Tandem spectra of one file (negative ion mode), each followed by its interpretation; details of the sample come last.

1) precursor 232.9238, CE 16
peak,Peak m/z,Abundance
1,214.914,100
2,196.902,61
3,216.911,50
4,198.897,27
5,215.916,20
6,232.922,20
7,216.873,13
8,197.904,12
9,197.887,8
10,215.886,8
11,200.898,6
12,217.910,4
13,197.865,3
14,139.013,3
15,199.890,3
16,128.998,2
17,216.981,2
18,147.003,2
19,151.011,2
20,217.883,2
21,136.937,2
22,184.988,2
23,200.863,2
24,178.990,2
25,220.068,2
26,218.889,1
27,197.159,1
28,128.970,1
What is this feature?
Reads as inorganic or metal-containing ion. Confidence 0.80. Eluted at 15.9 min.

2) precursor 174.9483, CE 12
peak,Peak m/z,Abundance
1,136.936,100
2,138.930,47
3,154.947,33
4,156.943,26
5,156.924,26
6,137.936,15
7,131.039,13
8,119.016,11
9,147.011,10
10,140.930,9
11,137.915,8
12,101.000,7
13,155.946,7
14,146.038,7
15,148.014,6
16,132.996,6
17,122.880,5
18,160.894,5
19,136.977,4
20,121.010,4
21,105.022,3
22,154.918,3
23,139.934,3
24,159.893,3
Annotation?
Reads as inorganic or metal-containing ion. This scan alone may not settle the call. Confidence 0.78. Eluted at 16.0 min.

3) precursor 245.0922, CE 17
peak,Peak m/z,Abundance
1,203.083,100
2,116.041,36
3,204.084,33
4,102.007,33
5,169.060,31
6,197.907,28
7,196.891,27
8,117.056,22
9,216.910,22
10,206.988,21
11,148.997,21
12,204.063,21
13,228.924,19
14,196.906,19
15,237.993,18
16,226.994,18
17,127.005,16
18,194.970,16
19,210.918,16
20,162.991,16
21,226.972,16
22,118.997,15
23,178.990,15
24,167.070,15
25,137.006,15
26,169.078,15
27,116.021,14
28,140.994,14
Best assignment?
The ion is C13H13N2O3-. This scan alone may not settle the call. Some main peaks are unassigned, so the spectrum may be mixed. Eluted at 16.2 min.

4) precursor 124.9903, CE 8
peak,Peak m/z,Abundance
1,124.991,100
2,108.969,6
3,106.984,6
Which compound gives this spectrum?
The ion is C2H5O4S-. This scan alone may not settle the call. Eluted at 16.4 min.

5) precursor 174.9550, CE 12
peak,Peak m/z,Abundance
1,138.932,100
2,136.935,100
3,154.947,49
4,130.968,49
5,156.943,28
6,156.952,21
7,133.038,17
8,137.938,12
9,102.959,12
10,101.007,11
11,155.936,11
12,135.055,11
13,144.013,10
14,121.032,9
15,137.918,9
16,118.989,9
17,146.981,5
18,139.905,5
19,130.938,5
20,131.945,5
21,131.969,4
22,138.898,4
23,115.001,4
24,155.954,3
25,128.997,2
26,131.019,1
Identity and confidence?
Ion CH5O6P2-, likely [M-H]- of CH6O6P2; structure open. Eluted at 16.5 min.

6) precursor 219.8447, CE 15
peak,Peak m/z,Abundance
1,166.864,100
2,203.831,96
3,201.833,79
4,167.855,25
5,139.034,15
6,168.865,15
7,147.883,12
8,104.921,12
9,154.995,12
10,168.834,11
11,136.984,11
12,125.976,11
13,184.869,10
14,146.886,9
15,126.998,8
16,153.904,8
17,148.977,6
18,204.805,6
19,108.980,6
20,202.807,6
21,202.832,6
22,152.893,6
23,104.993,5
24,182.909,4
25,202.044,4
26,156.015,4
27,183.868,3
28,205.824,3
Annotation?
Reads as inorganic or metal-containing ion. Confidence 0.80. Eluted at 16.6 min.

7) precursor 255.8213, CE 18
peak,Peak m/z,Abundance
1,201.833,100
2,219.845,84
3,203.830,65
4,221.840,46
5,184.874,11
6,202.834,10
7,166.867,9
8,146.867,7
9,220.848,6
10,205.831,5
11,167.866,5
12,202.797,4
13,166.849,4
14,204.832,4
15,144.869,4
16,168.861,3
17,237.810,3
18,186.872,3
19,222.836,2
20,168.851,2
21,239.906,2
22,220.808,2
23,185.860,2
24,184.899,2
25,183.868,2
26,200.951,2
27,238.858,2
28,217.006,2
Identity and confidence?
Reads as inorganic or metal-containing ion. Confidence 0.80. Eluted at 16.7 min.

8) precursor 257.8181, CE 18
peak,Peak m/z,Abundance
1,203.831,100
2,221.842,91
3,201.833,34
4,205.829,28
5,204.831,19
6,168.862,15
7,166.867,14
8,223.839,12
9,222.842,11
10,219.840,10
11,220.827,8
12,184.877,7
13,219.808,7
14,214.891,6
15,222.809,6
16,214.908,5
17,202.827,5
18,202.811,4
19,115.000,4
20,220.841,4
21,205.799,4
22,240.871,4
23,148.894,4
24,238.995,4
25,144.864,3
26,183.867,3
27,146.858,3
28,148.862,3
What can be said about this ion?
Reads as inorganic or metal-containing ion. Confidence 0.80. Eluted at 16.8 min.

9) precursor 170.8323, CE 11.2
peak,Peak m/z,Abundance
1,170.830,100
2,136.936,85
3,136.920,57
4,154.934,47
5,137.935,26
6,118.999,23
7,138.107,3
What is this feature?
Reads as inorganic or metal-containing ion. This scan alone may not settle the call. Confidence 0.78. Eluted at 16.9 min.

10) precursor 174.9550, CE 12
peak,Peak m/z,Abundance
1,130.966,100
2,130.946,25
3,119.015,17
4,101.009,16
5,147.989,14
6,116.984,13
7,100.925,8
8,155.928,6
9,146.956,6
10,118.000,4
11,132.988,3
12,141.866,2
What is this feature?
Tentative composition CH5O6P2-. Confidence 0.60. Eluted at 16.9 min.
Possible structures for CH6O6P2 [M-H]- (probability): 0.40 Medronic acid, O=P(O)(O)CP(=O)(O)O; 0.60 other
Peaks: 130.966 = H5O4P2- loss of CO2

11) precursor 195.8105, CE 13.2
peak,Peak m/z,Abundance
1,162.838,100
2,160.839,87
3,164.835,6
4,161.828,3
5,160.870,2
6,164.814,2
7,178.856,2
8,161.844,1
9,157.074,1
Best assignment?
Reads as inorganic or metal-containing ion. Confidence 0.80. Eluted at 16.9 min.

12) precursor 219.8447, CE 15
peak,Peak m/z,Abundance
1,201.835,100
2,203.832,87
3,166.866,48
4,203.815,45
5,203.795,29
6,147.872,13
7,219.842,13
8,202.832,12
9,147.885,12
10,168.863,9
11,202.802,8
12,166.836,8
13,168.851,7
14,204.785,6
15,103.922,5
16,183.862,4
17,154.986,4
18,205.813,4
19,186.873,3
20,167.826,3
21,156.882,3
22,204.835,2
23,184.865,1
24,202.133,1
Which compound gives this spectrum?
Reads as inorganic or metal-containing ion. Confidence 0.80. Eluted at 17.1 min.

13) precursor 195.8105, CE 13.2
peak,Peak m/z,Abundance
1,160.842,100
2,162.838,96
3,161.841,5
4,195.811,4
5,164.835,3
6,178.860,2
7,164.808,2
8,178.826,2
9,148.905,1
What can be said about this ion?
Reads as inorganic or metal-containing ion. Confidence 0.80. Eluted at 17.3 min.

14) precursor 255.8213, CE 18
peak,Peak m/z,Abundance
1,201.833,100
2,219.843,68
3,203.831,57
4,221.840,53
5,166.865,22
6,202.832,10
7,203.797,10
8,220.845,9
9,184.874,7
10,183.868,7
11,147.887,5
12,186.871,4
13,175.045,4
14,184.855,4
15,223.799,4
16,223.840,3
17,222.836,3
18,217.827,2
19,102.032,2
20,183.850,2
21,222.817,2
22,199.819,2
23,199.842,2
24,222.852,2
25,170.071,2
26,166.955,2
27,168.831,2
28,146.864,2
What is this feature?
Reads as inorganic or metal-containing ion. Confidence 0.80. Eluted at 17.5 min.

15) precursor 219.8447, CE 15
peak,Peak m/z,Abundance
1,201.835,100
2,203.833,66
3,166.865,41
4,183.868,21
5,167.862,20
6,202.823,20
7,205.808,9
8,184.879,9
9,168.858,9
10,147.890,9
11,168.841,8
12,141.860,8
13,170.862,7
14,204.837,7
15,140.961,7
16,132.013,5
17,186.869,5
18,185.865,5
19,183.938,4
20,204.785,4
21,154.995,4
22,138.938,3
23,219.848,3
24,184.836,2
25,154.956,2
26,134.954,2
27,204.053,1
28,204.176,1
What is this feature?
Reads as inorganic or metal-containing ion. Confidence 0.80. Eluted at 17.6 min.

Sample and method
Species: Homo sapiens
Instrument: Agilent 6550 QTOF
Preparation in this study: Chloroform-methanol (2:1) extraction split into aqueous and organic fractions, reconstituted in methanol-water with reserpine internal standard; HILIC and RPLC on Agilent 6550 Q-TOF, positive and negative ionization.
Method: HILIC negative mode
Material: follicular fluid
Clinical group: unexplained infertility
This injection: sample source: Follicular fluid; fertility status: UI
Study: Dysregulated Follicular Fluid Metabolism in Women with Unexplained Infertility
